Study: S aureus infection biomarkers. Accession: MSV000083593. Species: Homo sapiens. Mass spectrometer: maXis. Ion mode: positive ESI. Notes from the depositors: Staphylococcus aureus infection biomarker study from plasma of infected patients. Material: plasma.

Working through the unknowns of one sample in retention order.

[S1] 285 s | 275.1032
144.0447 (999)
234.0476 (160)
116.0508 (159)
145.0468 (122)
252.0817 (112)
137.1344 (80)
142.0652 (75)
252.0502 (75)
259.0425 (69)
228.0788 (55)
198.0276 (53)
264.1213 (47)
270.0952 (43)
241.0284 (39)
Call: Best ion formula, uncertain: C14H15N2O4+. Estimated probability 0.70.
Peak formulas, by exact mass: 116.0508 = C8H6N+ (C6H9NO4 lost) | 142.0652 = C10H8N+ (C4H7NO4 lost) | 144.0447 = C9H6NO+ (C5H9NO3 lost)

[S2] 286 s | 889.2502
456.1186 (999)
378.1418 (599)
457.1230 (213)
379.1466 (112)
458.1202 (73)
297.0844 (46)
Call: Tentatively COC(=O)C(NC(=O)c1c(-c2ccccc2)noc1C)C1NC(C(=O)O)C(C)(C)S1 or a related isomer (C20H23N3O6S, [2M+Na]+). This ion alone may not settle the call. Estimated probability 0.51.

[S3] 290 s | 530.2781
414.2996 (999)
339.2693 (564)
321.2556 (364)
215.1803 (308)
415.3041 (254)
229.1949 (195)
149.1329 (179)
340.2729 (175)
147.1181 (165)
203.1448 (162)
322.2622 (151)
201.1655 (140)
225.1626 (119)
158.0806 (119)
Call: [M+H]+ of C26H43NO8S; best candidate, uncertain: glycodeoxycholic acid 3-sulfate, CC(CCC(=O)NCC(=O)O)C1CCC2C3CCC4CC(OS(=O)(=O)O)CCC4(C)C3CC(O)C12C. Estimated probability 0.54.
Peak formulas, by exact mass: 147.1181 = C11H15+ | 149.1329 = C11H17+ | 158.0806 = C7H12NO3+ | 201.1655 = C15H21+ | 203.1448 = C14H19O+ | 215.1803 = C16H23+ | 225.1626 = C17H21+ | 229.1949 = C17H25+ | 322.2622 = C16H36NO5+ | 339.2693 = C24H35O+ (C2H9NO7S lost)
Chance of each structure for C26H43NO8S [M+H]+: glycodeoxycholic acid 3-sulfate, CC(CCC(=O)NCC(=O)O)C1CCC2C3CCC4CC(OS(=O)(=O)O)CCC4(C)C3CC(O)C12C 0.54 | CC(CCC(=O)NCC(=O)O)C1CCC2C3C(O)CC4CC(OS(=O)(=O)O)CCC4(C)C3CCC12C 0.09 | glycochenodeoxycholic acid 7-sulfate, CC(CCC(=O)NCC(=O)O)C1CCC2C3C(OS(=O)(=O)O)CC4CC(O)CCC4(C)C3CCC12C 0.05 | something else 0.32

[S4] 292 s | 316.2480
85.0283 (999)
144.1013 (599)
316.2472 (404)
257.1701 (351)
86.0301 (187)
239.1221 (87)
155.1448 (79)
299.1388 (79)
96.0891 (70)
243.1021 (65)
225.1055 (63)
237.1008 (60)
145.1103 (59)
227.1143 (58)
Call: The ion is C17H34NO4+. This scan alone may not settle the call. Estimated probability 0.96.
Peak formulas, by exact mass: 85.0283 = C4H5O2+ | 144.1013 = C7H14NO2+ (C10H20O2 lost) | 155.1448 = C10H19O+ (C7H15NO3 lost) | 316.2472 = C17H34NO4+ precursor

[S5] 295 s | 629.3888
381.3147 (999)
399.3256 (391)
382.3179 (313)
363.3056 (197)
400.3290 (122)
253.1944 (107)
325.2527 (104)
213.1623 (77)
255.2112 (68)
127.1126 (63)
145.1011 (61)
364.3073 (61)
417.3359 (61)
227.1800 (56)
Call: Likely formula C33H56O11 ([M+H]+, ion C33H57O11+). Some main peaks are unassigned, so the spectrum may be mixed.

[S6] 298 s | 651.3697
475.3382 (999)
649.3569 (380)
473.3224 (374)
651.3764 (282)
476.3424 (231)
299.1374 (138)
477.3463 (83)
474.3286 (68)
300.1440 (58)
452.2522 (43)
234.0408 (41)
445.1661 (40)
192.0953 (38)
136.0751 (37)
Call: Likely formula C33H56O11 ([M+Na]+, ion C33H56NaO11+). This scan alone may not settle the call. Estimated probability 0.86.
Peak formulas, by exact mass: 299.1374 = C11H23O9+ | 473.3224 = C27H46NaO5+ (C6H10O6 lost) | 475.3382 = C27H48NaO5+ (C6H8O6 lost) | 651.3764 = C33H56NaO11+ precursor

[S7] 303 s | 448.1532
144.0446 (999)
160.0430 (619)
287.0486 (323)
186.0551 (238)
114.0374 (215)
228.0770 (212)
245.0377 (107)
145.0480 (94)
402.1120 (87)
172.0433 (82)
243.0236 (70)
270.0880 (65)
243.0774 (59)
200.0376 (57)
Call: Likely formula C21H25N3O6S ([M+H]+, ion C21H26N3O6S+). Estimated probability 0.87.
Peak formulas, by exact mass: 114.0374 = C5H8NS+ | 144.0446 = C9H6NO+ | 160.0430 = C6H10NO2S+ | 172.0433 = C7H10NO2S+ | 200.0376 = C8H10NO3S+ | 228.0770 = C12H10N3O2+ | 243.0774 = C13H11N2O3+ | 270.0880 = C14H12N3O3+ (C7H14O3S lost) | 287.0486 = C14H11N2O3S+ (C7H15NO3 lost) | 402.1120 = C19H20N3O5S+ (C2H6O lost)
Chance of each structure for C21H25N3O6S [M+H]+: CCOC(=O)C(NC(=O)c1c(-c2ccccc2)noc1C)C1NC(C(=O)O)C(C)(C)S1 (in silico) 0.23 | something else 0.77

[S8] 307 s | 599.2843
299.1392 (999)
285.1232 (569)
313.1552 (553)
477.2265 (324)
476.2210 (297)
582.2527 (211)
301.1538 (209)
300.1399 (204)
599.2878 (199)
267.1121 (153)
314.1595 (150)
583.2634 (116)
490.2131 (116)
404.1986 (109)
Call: Tentatively C=CC1=C(C)C(=Cc2[nH]c(Cc3[nH]c(C=C4NC(=O)C(C)=C4C=C)c(C)c3CCC(=O)O)c(CCC(=O)OC)c2C)NC1=O or a related isomer (C34H38N4O6, [M+H]+). Class: Tetrapyrroles and derivatives. Estimated probability 0.51.
Peak formulas, by exact mass: 285.1232 = C16H17N2O3+ | 299.1392 = C17H19N2O3+ | 313.1552 = C18H21N2O3+ | 490.2131 = C31H28N3O3+ (C3H11NO3 lost) | 599.2878 = C34H39N4O6+ precursor
Chance of each structure for C34H38N4O6 [M+H]+: C=CC1=C(C)C(=Cc2[nH]c(Cc3[nH]c(C=C4NC(=O)C(C)=C4C=C)c(C)c3CCC(=O)O)c(CCC(=O)OC)c2C)NC1=O 0.10 | C=CC1=C(C)C(=O)NC1=Cc1[nH]c(Cc2[nH]c(C=C3NC(=O)C(C)=C3C=C)c(C)c2CCC(=O)OC)c(CCC(=O)O)c1C 0.04 | something else 0.86

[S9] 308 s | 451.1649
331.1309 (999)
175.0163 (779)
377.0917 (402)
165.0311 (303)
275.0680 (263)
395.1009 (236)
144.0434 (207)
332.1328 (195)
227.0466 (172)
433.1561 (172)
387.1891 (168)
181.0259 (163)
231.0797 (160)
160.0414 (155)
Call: Best ion formula, uncertain: C19H33O8P2+. Estimated probability 0.61.
Peak formulas, by exact mass: 165.0311 = C5H10O4P+ | 175.0163 = C6H8O4P+ | 181.0259 = C5H10O5P+ | 227.0466 = C10H12O4P+ | 377.0917 = C15H23O7P2+ (C4H10O lost) | 395.1009 = C15H25O8P2+ (C4H8 lost) | 433.1561 = C19H31O7P2+ (H2O lost)

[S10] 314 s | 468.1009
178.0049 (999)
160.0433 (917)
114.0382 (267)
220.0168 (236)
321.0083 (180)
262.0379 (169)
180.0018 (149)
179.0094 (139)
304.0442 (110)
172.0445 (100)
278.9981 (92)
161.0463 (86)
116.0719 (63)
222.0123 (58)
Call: [M+H]+ of C20H22ClN3O6S; best candidate, uncertain: COC(=O)C(NC(=O)c1c(-c2ccccc2Cl)noc1C)C1NC(C(=O)O)C(C)(C)S1. Estimated probability 0.67.
Peak formulas, by exact mass: 114.0382 = C5H8NS+ | 116.0719 = C5H10NO2+ | 160.0433 = C6H10NO2S+ | 172.0445 = C7H10NO2S+
Chance of each structure for C20H22ClN3O6S [M+H]+: COC(=O)C(NC(=O)c1c(-c2ccccc2Cl)noc1C)C1NC(C(=O)O)C(C)(C)S1 0.67 | something else 0.33

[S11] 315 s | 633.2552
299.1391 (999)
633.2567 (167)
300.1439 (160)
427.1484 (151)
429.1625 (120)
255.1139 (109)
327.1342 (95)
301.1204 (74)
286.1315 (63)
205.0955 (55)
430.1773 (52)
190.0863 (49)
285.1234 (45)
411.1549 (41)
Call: Best ion formula, uncertain: C33H37N4O9+. Estimated probability 0.66.
Peak formulas, by exact mass: 190.0863 = C11H12NO2+ | 255.1139 = C15H15N2O2+ | 285.1234 = C16H17N2O3+ | 286.1315 = C13H20NO6+ | 299.1391 = C17H19N2O3+ | 301.1204 = C16H17N2O4+ | 429.1625 = C17H25N4O9+ | 430.1773 = C25H24N3O4+ | 633.2567 = C33H37N4O9+ precursor

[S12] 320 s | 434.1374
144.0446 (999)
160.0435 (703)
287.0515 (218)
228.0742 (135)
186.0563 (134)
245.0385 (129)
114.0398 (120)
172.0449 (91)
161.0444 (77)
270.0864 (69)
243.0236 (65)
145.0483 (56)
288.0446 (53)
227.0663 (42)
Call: Tentatively COC(=O)C(NC(=O)c1c(-c2ccccc2)noc1C)C1NC(C(=O)O)C(C)(C)S1 or a related isomer (C20H23N3O6S, [M+H]+). Estimated probability 0.51.
Peak formulas, by exact mass: 144.0446 = C9H6NO+ | 160.0435 = C6H10NO2S+ | 172.0449 = C7H10NO2S+ | 243.0236 = C12H7N2O2S+ (C8H17NO4 lost) | 245.0385 = C12H9N2O2S+ (C8H15NO4 lost) | 270.0864 = C14H12N3O3+ (C6H12O3S lost) | 288.0446 = C13H10N3O3S+ (C7H14O3 lost)
Chance of each structure for C20H23N3O6S [M+H]+: COC(=O)C(NC(=O)c1c(-c2ccccc2)noc1C)C1NC(C(=O)O)C(C)(C)S1 0.24 | something else 0.76

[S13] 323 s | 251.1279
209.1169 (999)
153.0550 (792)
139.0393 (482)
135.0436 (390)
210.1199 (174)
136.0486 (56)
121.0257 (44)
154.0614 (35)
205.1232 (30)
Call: Likely formula C14H18O4 ([M+H]+, ion C14H19O4+). Estimated probability 0.79.
Peak formulas, by exact mass: 135.0436 = C8H7O2+ (C6H12O2 lost) | 139.0393 = C7H7O3+ (C7H12O lost) | 153.0550 = C8H9O3+ (C6H10O lost) | 209.1169 = C12H17O3+ (C2H2O lost)

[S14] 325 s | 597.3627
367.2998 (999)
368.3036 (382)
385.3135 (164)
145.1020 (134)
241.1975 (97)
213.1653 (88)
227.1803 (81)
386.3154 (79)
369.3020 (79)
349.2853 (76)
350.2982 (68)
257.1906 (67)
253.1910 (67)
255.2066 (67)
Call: Best ion formula, uncertain: C32H53O10+. Class: Steroids and steroid derivatives. Estimated probability 0.80.
Peak formulas, by exact mass: 145.1020 = C11H13+ | 213.1653 = C16H21+ | 227.1803 = C17H23+ | 241.1975 = C18H25+ | 257.1906 = C18H25O+ | 367.2998 = C26H39O+ | 385.3135 = C26H41O2+

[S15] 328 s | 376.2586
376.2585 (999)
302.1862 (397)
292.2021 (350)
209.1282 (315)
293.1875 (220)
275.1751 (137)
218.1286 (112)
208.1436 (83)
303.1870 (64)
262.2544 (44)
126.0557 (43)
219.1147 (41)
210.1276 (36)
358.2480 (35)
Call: [M+H]+ of C21H33N3O3, probably CC(C)(C)C(=O)Nc1cc(NC(=O)C(C)(C)C)cc(NC(=O)C(C)(C)C)c1. Class: Benzene and substituted derivatives. Estimated probability 0.70.
Peak formulas, by exact mass: 126.0557 = C6H8NO2+ | 208.1436 = C11H18N3O+ (C10H16O2 lost) | 209.1282 = C11H17N2O2+ (C10H17NO lost) | 218.1286 = C12H16N3O+ (C9H18O2 lost) | 219.1147 = C12H15N2O2+ (C9H19NO lost) | 262.2544 = C18H32N+ (C3H2N2O3 lost) | 275.1751 = C16H23N2O2+ (piece *c1cc(NC(=O)C(C)(C)C)cc(NC(=O)C(C)(C)C)c1) | 292.2021 = C16H26N3O2+ (piece *Nc1cc(NC(=O)C(C)(C)C)cc(NC(=O)C(C)(C)C)c1) | 293.1875 = C16H25N2O3+ (C5H9N lost) | 302.1862 = C17H24N3O2+ (C4H10O lost) | 358.2480 = C21H32N3O2+ (H2O lost) | 376.2585 = C21H34N3O3+ precursor
Chance of each structure for C21H33N3O3 [M+H]+: CC(C)(C)C(=O)Nc1cc(NC(=O)C(C)(C)C)cc(NC(=O)C(C)(C)C)c1 0.70 | something else 0.30

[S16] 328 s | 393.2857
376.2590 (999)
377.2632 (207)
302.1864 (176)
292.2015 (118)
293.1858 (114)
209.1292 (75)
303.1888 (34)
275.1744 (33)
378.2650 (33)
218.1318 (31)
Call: [M+NH4]+ of C21H33N3O3; best candidate, uncertain: CC(C)(C)C(=O)Nc1cc(NC(=O)C(C)(C)C)cc(NC(=O)C(C)(C)C)c1. Estimated probability 0.67.
Peak formulas, by exact mass: 209.1292 = C11H17N2O2+ (C10H20N2O lost) | 292.2015 = C16H26N3O2+ (C5H11NO lost) | 293.1858 = C16H25N2O3+ (C5H12N2 lost) | 376.2590 = C21H34N3O3+ (NH3 lost)
Chance of each structure for C21H33N3O3 [M+NH4]+: CC(C)(C)C(=O)Nc1cc(NC(=O)C(C)(C)C)cc(NC(=O)C(C)(C)C)c1 0.67 | N-[3,5-bis(2-methylbutanoylamino)phenyl]-2-methylbutanamide, CCC(C)C(=O)Nc1cc(NC(=O)C(C)CC)cc(NC(=O)C(C)CC)c1 0.05 | something else 0.28

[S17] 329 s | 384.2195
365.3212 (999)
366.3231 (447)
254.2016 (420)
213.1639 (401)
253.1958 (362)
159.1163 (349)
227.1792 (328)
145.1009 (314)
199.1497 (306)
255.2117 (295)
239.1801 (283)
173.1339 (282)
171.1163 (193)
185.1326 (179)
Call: Likely formula C20H33NO4S ([M+H]+, ion C20H34NO4S+). This scan alone may not settle the call. Estimated probability 0.87.
Peak formulas, by exact mass: 145.1009 = C11H13+ | 159.1163 = C12H15+ | 171.1163 = C13H15+ | 173.1339 = C13H17+ | 185.1326 = C14H17+ (C6H17NO4S lost) | 199.1497 = C15H19+ (C5H15NO4S lost) | 213.1639 = C16H21+ (C4H13NO4S lost) | 227.1792 = C17H23+ (C3H11NO4S lost) | 239.1801 = C18H23+ (C2H11NO4S lost) | 253.1958 = C19H25+ (CH9NO4S lost) | 255.2117 = C19H27+ (CH7NO4S lost)

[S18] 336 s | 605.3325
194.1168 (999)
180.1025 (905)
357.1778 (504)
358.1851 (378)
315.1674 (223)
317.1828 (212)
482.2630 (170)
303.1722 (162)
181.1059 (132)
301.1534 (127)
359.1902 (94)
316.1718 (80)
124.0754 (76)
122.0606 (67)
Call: Likely formula C34H44N4O6 ([M+H]+, ion C34H45N4O6+). Estimated probability 0.82.
Peak formulas, by exact mass: 122.0606 = C7H8NO+ | 124.0754 = C7H10NO+ | 180.1025 = C10H14NO2+ | 303.1722 = C17H23N2O3+ | 315.1674 = C13H23N4O5+ | 317.1828 = C13H25N4O5+ | 357.1778 = C15H25N4O6+ | 482.2630 = C27H36N3O5+ (C7H9NO lost)

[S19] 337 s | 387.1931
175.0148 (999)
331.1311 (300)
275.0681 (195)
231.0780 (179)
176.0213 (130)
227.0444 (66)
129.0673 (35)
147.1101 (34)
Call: Best ion formula, uncertain: C19H32O6P+. Estimated probability 0.66.
Peak formulas, by exact mass: 175.0148 = C6H8O4P+ | 231.0780 = C10H16O4P+ (C9H16O2 lost) | 275.0681 = C11H16O6P+ (C8H16 lost) | 331.1311 = C15H24O6P+ (C4H8 lost)
Chance of each structure for C19H31O6P [M+H]+: CC(C)(C)c1ccc(OP2(=O)OCC(CO)(CO)CO2)c(C(C)(C)C)c1 (in silico) 0.18 | something else 0.82

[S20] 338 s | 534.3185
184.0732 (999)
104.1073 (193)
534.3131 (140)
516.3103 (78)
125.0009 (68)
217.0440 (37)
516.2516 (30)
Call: Likely the lipid PC 18:2 (C26H48NO8P, [M+H]+). Estimated probability 0.86.
Peak formulas, by exact mass: 104.1073 = C5H14NO+ | 125.0009 = C2H6O4P+ | 184.0732 = C5H15NO4P+ | 516.3103 = C26H47NO7P+ (H2O lost)

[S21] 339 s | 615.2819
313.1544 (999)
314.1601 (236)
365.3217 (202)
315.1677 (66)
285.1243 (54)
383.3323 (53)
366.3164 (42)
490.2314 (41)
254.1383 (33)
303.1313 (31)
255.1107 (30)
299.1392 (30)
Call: Best ion formula, uncertain: C34H39N4O7+. Estimated probability 0.70.
Peak formulas, by exact mass: 285.1243 = C16H17N2O3+ | 315.1677 = C13H23N4O5+ | 490.2314 = C28H32N3O5+ (C6H7NO2 lost)

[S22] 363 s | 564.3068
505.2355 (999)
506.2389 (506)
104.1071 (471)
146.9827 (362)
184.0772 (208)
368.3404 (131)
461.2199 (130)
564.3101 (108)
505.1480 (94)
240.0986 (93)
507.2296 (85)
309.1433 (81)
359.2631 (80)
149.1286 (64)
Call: Likely the lipid LPC 20:5 (C28H48NO7P, [M+Na]+). Estimated probability 0.71.
Peak formulas, by exact mass: 104.1071 = C5H14NO+ | 146.9827 = C2H5NaO4P+ | 184.0772 = C12H10NO+ | 505.2355 = C25H39NaO7P+ (C3H9N lost) | 564.3101 = C28H48NNaO7P+ precursor

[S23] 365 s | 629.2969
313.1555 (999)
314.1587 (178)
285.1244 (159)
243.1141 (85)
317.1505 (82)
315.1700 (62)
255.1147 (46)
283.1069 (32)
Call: Best ion formula, uncertain: C35H41N4O7+. Estimated probability 0.69.
Peak formulas, by exact mass: 243.1141 = C14H15N2O2+ | 255.1147 = C15H15N2O2+ | 285.1244 = C16H17N2O3+ | 313.1555 = C18H21N2O3+ | 317.1505 = C17H21N2O4+

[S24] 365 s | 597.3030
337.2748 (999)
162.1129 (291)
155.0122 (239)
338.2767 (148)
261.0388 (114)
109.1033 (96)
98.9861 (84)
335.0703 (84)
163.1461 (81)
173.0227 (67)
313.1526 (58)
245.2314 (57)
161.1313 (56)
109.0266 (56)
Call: Tentatively the lipid LPI 18:2 (C27H49O12P, [M+H]+). This scan alone may not settle the call. Estimated probability 0.58.
Peak formulas, by exact mass: 313.1526 = C12H25O9+ | 337.2748 = C21H37O3+

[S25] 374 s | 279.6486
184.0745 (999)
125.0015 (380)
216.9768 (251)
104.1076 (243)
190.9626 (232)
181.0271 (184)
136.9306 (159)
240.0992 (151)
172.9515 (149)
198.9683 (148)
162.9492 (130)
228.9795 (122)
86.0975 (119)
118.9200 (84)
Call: Unassigned.

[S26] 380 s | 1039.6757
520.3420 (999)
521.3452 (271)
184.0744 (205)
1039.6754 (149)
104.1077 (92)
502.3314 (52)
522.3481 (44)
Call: Best ion formula, uncertain: C52H101N2O14P2+. Some main peaks are unassigned, so the spectrum may be mixed.

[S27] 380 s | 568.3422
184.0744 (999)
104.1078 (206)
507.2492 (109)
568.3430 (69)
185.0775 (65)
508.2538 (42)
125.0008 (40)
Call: Likely the lipid LPC 22:6 (C30H50NO7P, [M+H]+). Estimated probability 0.86.
Peak formulas, by exact mass: 104.1078 = C5H14NO+ | 125.0008 = C2H6O4P+ | 184.0744 = C5H15NO4P+ | 568.3430 = C30H51NO7P+ precursor

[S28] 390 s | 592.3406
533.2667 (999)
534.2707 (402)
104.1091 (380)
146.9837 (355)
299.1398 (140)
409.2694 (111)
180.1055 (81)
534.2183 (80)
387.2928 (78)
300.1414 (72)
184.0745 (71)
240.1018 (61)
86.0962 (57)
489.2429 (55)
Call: Tentatively the lipid LPC 22:5 (C30H52NO7P, [M+Na]+). Estimated probability 0.54.
Peak formulas, by exact mass: 86.0962 = C5H12N+ | 387.2928 = C25H39O3+ | 533.2667 = C27H43NaO7P+ (C3H9N lost)

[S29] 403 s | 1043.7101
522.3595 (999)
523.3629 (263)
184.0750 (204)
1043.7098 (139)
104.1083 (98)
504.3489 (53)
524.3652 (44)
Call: The ion is C52H105N2O14P2+. Some main peaks are unassigned, so the spectrum may be mixed.
